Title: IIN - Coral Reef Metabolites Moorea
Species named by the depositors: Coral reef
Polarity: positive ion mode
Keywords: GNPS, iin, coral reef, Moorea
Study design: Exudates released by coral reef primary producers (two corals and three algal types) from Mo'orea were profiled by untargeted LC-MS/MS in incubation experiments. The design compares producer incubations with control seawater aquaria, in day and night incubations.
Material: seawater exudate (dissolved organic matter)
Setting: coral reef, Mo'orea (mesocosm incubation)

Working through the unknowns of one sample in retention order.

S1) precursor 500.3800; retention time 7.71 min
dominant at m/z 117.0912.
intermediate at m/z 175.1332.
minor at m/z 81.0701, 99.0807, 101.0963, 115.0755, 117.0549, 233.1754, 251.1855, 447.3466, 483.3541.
[M+NH4]+ of C24H50O9, probably PPG (8), CC(O)COC(C)COC(C)COC(C)COC(C)COC(C)COC(C)COC(C)CO.
Ranked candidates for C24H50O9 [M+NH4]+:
PPG (8), CC(O)COC(C)COC(C)COC(C)COC(C)COC(C)COC(C)COC(C)CO, p=76%
OCCCOCCCOCCCOCCCOCCCOCCCOCCCOCCCO, p=5%
CC(O)COC(C)COC(C)COC(C)COCC(C)OCC(C)OCC(C)OCC(C)O, p=4%
not listed, p=15%
Peak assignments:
99.0807 = C6H11O+
115.0755 = C6H11O2+
117.0912 = C6H13O2+
175.1332 = C9H19O3+
233.1754 = C12H25O4+
483.3541 = C24H51O9+ loss of NH3

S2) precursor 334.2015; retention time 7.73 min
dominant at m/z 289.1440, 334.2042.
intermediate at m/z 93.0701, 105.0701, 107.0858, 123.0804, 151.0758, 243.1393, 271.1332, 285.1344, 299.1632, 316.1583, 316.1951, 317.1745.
Neutral losses: NH3 to 317.1745, H2O + NH3 to 299.1632, C2H7N to 289.1440, C3H9NO2 to 243.1393. Formula candidates: C19H28NO4+ (score 0.82, explains 76%). The first would be C19H24O4 as [M+NH4]+. Assuming C19H28NO4+: assigned ions: 317.1745 C19H25O4+, 299.1632 C19H23O3+, 289.1440 C17H21O4+, 271.1332 C17H19O3+, 243.1393 C16H19O2+, 151.0758 C9H11O2+, 123.0804 C8H11O+, 107.0858 C8H11+, 105.0701 C8H9+, 93.0701 C7H9+.

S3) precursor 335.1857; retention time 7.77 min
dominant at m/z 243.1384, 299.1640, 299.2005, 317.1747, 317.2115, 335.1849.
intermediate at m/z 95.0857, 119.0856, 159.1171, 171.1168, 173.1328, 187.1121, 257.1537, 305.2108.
The ion is C19H27O5+.
Peak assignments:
95.0857 = C7H11+
119.0856 = C9H11+
159.1171 = C12H15+
171.1168 = C13H15+
173.1328 = C13H17+
187.1121 = C13H15O+
243.1384 = C16H19O2+ loss of C3H8O3
257.1537 = C17H21O2+ loss of C2H6O3
299.1640 = C19H23O3+ loss of 2 H2O
317.1747 = C19H25O4+ loss of H2O
335.1849 = precursor

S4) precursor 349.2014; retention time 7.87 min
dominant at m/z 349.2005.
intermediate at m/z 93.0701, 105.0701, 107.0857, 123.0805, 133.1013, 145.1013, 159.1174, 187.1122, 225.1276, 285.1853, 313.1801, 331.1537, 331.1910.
Ion C20H29O5+, likely [M+H]+ of C20H28O5; structure open.
Peak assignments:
93.0701 = C7H9+
105.0701 = C8H9+
107.0857 = C8H11+
123.0805 = C8H11O+
133.1013 = C10H13+
145.1013 = C11H13+
159.1174 = C12H15+
187.1122 = C13H15O+
285.1853 = C19H25O2+ loss of CH2O2 + H2O
313.1801 = C20H25O3+ loss of 2 H2O
331.1910 = C20H27O4+ loss of H2O
349.2005 = precursor

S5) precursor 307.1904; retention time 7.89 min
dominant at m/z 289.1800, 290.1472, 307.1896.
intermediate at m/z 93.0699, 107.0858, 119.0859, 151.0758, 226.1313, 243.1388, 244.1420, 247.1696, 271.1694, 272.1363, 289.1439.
The ion is C18H27O4+. This ion alone may not settle the call.
Peak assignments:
93.0699 = C7H9+
107.0858 = C8H11+
119.0859 = C9H11+
151.0758 = C9H11O2+
243.1388 = C16H19O2+ loss of C2H8O2
247.1696 = C16H23O2+ loss of C2H4O2
271.1694 = C18H23O2+ loss of 2 H2O
289.1800 = C18H25O3+ loss of H2O
307.1896 = precursor

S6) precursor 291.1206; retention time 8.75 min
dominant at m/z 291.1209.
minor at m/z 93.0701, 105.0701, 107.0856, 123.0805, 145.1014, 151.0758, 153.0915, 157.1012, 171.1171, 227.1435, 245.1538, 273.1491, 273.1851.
Ion C14H20NaO5+, likely [M+Na]+ of C14H20O5; structure open.
Peak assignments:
93.0701 = C7H9+
105.0701 = C8H9+
107.0856 = C8H11+
123.0805 = C8H11O+
145.1014 = C11H13+
151.0758 = C9H11O2+
153.0915 = C9H13O2+
157.1012 = C12H13+
171.1171 = C13H15+
291.1209 = precursor

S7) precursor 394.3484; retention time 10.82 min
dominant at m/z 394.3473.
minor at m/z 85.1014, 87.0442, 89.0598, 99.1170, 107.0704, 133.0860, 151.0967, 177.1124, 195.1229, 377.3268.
Low-mass fragments fit 133.0860 C6H13O3+, 107.0704 C4H11O3+, 99.1170 C7H15+, 89.0598 C4H9O2+, 87.0442 C4H7O2+, 85.1014 C6H13+. Often a marker: 133.0860 (polyethylene glycol unit), 89.0598 (polyethylene glycol unit); isomers are possible.

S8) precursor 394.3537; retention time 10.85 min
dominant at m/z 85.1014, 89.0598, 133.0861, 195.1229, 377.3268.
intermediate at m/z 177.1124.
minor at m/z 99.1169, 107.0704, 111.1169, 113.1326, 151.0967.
Neutral losses: NH3 to 377.3268. Low-mass fragments fit 133.0861 C6H13O3+, 107.0704 C4H11O3+, 89.0598 C4H9O2+, 85.1014 C6H13+. Often a marker: 133.0861 (polyethylene glycol unit), 89.0598 (polyethylene glycol unit); isomers are possible.

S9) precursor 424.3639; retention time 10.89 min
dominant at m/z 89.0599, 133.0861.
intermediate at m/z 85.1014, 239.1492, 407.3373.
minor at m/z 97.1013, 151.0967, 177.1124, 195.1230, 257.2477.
[M+NH4]+ of C22H46O6; probably Laureth-5, CCCCCCCCCCCCOCCOCCOCCOCCOCCO or a near isomer. Class: Organooxygen compounds.
Ranked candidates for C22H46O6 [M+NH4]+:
Laureth-5, CCCCCCCCCCCCOCCOCCOCCOCCOCCO, p=82%
not listed, p=18%
Peak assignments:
85.1014 = C6H13+
151.0967 = C6H15O4+
239.1492 = C10H23O6+
407.3373 = C22H47O6+ loss of NH3

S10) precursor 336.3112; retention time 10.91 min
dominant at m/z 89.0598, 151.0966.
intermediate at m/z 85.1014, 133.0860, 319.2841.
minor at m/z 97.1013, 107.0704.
[M+NH4]+ of C18H38O4; probably Triethylene Glycol Monododecyl Ether, CCCCCCCCCCCCOCCOCCOCCO or a near isomer.
Ranked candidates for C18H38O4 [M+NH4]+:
Triethylene Glycol Monododecyl Ether, CCCCCCCCCCCCOCCOCCOCCO, p=72%
2-[2-[2-(10-methylundecoxy)ethoxy]ethoxy]ethanol, CC(C)CCCCCCCCCOCCOCCOCCO, p=6%
2-[2-[2-(3-methylundecoxy)ethoxy]ethoxy]ethanol, CCCCCCCCC(C)CCOCCOCCOCCO, p=5%
2-[2-[2-(9-methylundecoxy)ethoxy]ethoxy]ethanol, CCC(C)CCCCCCCCOCCOCCOCCO, p=4%
2-[2-[2-(5-methylundecoxy)ethoxy]ethoxy]ethanol, CCCCCCC(C)CCCCOCCOCCOCCO, p=3%
not listed, p=10%
Peak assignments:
85.1014 = C6H13+
107.0704 = C4H11O3+
151.0966 = C6H15O4+
319.2841 = C18H39O4+ loss of NH3

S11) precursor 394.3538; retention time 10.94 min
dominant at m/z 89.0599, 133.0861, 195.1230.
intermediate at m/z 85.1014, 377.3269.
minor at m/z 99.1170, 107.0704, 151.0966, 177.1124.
Neutral losses: NH3 to 377.3269. Low-mass fragments fit 133.0861 C6H13O3+, 107.0704 C4H11O3+, 89.0599 C4H9O2+, 85.1014 C6H13+. Often a marker: 133.0861 (polyethylene glycol unit), 89.0599 (polyethylene glycol unit); isomers are possible.

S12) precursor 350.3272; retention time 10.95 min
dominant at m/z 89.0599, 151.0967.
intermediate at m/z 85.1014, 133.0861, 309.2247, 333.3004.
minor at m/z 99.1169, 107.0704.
Tentatively 2-[2-(2-tridecoxyethoxy)ethoxy]ethanol, CCCCCCCCCCCCCOCCOCCOCCO or a related isomer (C19H40O4, [M+NH4]+). Class: Organooxygen compounds.
Ranked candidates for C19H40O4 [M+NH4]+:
2-[2-(2-tridecoxyethoxy)ethoxy]ethanol, CCCCCCCCCCCCCOCCOCCOCCO, p=56%
not listed, p=44%
Peak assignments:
85.1014 = C6H13+
107.0704 = C4H11O3+
151.0967 = C6H15O4+
333.3004 = C19H41O4+ loss of NH3

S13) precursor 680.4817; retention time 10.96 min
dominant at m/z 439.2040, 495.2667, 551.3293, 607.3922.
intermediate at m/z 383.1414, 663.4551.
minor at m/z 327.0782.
[M+NH4]+ of C42H63O4P, probably Tris(2,4-di-tert-butylphenyl)phosphate, CC(C)(C)c1ccc(OP(=O)(Oc2ccc(C(C)(C)C)cc2C(C)(C)C)Oc2ccc(C(C)(C)C)cc2C(C)(C)C)c(C(C)(C)C)c1. Class: Organic phosphoric acids and derivatives.
Ranked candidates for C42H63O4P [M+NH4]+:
Tris(2,4-di-tert-butylphenyl)phosphate, CC(C)(C)c1ccc(OP(=O)(Oc2ccc(C(C)(C)C)cc2C(C)(C)C)Oc2ccc(C(C)(C)C)cc2C(C)(C)C)c(C(C)(C)C)c1, p=76%
not listed, p=24%
Peak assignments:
327.0782 = C18H16O4P+
383.1414 = C22H24O4P+
439.2040 = C26H32O4P+
495.2667 = C30H40O4P+
551.3293 = C34H48O4P+
607.3922 = C38H56O4P+ loss of C4H11N
663.4551 = C42H64O4P+ loss of NH3

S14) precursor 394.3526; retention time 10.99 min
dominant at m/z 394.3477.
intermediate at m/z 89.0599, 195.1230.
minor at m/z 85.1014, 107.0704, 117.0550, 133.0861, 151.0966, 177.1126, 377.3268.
Neutral losses: NH3 to 377.3268. Low-mass fragments fit 133.0861 C6H13O3+, 107.0704 C4H11O3+, 89.0599 C4H9O2+, 85.1014 C6H13+. Often a marker: 133.0861 (polyethylene glycol unit), 89.0599 (polyethylene glycol unit); isomers are possible.

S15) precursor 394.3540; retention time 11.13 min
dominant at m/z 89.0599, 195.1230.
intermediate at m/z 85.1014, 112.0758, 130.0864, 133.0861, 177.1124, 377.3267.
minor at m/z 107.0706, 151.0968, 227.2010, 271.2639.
Neutral losses: NH3 to 377.3267. Low-mass fragments fit 151.0968 C6H15O4+, 133.0861 C6H13O3+, 130.0864 C6H12NO2+, 112.0758 C6H10NO+, 107.0706 C4H11O3+, 89.0599 C4H9O2+, 85.1014 C6H13+. Often a marker: 133.0861 (polyethylene glycol unit), 89.0599 (polyethylene glycol unit); isomers are possible.

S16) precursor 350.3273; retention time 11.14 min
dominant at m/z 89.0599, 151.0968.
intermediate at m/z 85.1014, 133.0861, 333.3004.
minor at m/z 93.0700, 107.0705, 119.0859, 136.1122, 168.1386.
Tentatively 2-[2-(2-tridecoxyethoxy)ethoxy]ethanol, CCCCCCCCCCCCCOCCOCCOCCO or a related isomer (C19H40O4, [M+NH4]+). Class: Organooxygen compounds.
Ranked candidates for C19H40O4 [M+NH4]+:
2-[2-(2-tridecoxyethoxy)ethoxy]ethanol, CCCCCCCCCCCCCOCCOCCOCCO, p=57%
not listed, p=43%
Peak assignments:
85.1014 = C6H13+
93.0700 = C7H9+
107.0705 = C4H11O3+
119.0859 = C9H11+
151.0968 = C6H15O4+
168.1386 = C10H18NO+
333.3004 = C19H41O4+ loss of NH3

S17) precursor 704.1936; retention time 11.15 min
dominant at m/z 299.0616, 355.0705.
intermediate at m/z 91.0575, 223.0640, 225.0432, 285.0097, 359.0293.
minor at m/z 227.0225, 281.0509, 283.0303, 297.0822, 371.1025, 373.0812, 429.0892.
Reads as siloxane background ion.

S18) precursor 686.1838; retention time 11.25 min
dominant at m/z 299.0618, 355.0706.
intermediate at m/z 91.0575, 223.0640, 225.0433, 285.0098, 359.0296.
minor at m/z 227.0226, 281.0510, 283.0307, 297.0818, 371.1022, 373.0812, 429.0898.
Reads as siloxane background ion.

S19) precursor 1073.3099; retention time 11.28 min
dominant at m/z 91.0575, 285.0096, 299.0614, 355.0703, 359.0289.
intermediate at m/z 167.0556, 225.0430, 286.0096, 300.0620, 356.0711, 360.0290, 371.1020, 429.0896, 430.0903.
Reads as siloxane background ion.

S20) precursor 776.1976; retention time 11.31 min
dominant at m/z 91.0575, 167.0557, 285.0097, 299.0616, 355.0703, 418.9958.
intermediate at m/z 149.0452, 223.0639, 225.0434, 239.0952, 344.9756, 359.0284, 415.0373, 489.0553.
Reads as siloxane background ion.

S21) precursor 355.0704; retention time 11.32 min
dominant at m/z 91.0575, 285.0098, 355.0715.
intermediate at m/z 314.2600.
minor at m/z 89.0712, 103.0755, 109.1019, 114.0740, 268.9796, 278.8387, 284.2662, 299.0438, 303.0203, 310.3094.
Reads as siloxane background ion.

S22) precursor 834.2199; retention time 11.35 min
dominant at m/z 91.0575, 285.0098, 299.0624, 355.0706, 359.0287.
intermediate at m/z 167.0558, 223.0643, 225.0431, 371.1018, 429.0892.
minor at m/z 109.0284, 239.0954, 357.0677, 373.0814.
Reads as siloxane background ion.

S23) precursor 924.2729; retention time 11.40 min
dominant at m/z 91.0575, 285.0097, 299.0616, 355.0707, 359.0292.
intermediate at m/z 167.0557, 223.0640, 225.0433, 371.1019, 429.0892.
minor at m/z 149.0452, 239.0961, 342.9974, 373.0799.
Reads as siloxane background ion.

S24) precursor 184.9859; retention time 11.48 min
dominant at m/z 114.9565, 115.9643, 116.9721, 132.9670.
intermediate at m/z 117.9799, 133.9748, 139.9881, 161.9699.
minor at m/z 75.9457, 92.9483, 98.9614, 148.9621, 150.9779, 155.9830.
Reads as inorganic or metal-containing ion.

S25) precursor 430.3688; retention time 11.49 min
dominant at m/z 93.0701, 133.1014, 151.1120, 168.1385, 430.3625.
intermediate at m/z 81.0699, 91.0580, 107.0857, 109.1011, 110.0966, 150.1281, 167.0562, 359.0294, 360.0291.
Low-mass fragments fit 168.1385 C10H18NO+, 151.1120 C10H15O+, 150.1281 C10H16N+, 133.1014 C10H13+, 110.0966 C7H12N+, 109.1011 C8H13+, 107.0857 C8H11+, 93.0701 C7H9+, 81.0699 C6H9+. Formula candidates: C28H48NO2+ (score 0.50, explains 75%). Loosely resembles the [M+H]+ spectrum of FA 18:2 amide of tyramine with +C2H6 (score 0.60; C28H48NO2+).

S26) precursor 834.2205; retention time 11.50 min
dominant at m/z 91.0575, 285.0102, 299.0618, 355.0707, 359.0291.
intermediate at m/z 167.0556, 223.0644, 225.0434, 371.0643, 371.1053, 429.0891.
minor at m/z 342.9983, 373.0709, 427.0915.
Reads as siloxane background ion.

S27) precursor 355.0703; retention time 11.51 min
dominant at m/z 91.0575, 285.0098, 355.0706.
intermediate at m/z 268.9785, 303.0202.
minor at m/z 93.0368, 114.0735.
Reads as siloxane background ion.

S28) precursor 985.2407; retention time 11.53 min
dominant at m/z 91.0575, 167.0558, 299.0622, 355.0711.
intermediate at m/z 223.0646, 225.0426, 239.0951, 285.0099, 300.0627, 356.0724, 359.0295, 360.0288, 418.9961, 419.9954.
Reads as siloxane background ion.

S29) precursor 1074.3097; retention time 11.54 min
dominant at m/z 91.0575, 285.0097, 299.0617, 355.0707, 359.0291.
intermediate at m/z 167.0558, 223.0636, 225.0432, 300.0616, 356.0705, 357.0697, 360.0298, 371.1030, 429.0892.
Reads as siloxane background ion.
